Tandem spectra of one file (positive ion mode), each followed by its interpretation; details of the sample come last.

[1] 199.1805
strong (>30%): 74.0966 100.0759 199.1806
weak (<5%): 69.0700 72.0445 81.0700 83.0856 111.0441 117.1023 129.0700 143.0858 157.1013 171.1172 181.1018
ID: [M+H]+ of C11H22N2O; a weak lead is 3-cyclohexyl-1,1-diethylurea, CCN(CC)C(=O)NC1CCCCC1 or something close to it. Class: Organic carbonic acids and derivatives. Estimated probability 0.51. Retention time: 125 s.
Fragment ions: 74.0966 C4H12N+ loss of C7H11NO | 100.0759 C5H10NO+ loss of C6H13N | 199.1806 C11H23N2O+ precursor
Candidates for C11H22N2O [M+H]+, with the chance of each: 3-cyclohexyl-1,1-diethylurea, CCN(CC)C(=O)NC1CCCCC1, p=0.28 | something else, p=0.72

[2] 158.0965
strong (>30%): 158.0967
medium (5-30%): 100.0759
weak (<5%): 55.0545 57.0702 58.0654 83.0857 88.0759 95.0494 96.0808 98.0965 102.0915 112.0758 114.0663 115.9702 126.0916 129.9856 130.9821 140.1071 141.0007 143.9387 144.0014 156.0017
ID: No confident match or formula. Retention time: 125 s.

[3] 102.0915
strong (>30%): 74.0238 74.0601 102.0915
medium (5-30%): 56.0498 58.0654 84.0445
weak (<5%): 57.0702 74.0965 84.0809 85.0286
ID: Composition C5H12NO+; not identified further. Retention time: 126 s.

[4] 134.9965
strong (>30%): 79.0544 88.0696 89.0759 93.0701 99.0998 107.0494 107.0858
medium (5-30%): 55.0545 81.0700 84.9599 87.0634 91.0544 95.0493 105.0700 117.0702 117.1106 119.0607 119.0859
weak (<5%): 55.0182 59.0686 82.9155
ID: Likely inorganic or metal-containing ion. This scan alone may not settle the call. Estimated probability 0.78. Retention time: 126 s.

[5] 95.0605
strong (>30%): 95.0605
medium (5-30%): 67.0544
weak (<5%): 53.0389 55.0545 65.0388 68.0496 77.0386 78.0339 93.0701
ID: Likely formula C5H6N2 ([M+H]+, ion C5H7N2+). Retention time: 126 s.

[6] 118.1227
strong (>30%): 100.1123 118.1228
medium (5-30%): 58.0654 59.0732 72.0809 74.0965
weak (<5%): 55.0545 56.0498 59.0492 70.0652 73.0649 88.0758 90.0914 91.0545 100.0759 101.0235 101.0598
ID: [M+H]+ of C6H15NO, probably N,N-Diethylethanolamine, CCN(CC)CCO. Class: Organonitrogen compounds. Estimated probability 0.74. Retention time: 127 s.
Fragment ions: 55.0545 C4H7+ loss of C2H9NO | 56.0498 C3H6N+ loss of C3H10O | 58.0654 C3H8N+ loss of C3H8O | 72.0809 C4H10N+ loss of C2H6O | 74.0965 C4H12N+ loss of C2H4O | 100.1123 C6H14N+ loss of H2O | 118.1228 C6H16NO+ precursor
Candidates for C6H15NO [M+H]+, with the chance of each: N,N-Diethylethanolamine, CCN(CC)CCO, p=0.74 | something else, p=0.26

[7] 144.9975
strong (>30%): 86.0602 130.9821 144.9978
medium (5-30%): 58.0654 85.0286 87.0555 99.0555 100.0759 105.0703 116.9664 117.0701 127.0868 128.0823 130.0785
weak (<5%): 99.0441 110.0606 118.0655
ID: Likely inorganic or metal-containing ion. This scan alone may not settle the call. Estimated probability 0.78. Retention time: 128 s.

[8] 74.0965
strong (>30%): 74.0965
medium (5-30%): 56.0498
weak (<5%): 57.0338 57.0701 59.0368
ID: Best ion formula, uncertain: C4H12N+. Retention time: 128 s.

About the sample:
Instrument: Q Exactive HF
Study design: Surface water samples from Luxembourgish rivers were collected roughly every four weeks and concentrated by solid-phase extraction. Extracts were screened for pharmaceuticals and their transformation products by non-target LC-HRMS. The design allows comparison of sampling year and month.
Material: river surface water
Setting: river, Luxembourg monitoring
Method: LC-HRMS Q Exactive HF, positive mode
Extract: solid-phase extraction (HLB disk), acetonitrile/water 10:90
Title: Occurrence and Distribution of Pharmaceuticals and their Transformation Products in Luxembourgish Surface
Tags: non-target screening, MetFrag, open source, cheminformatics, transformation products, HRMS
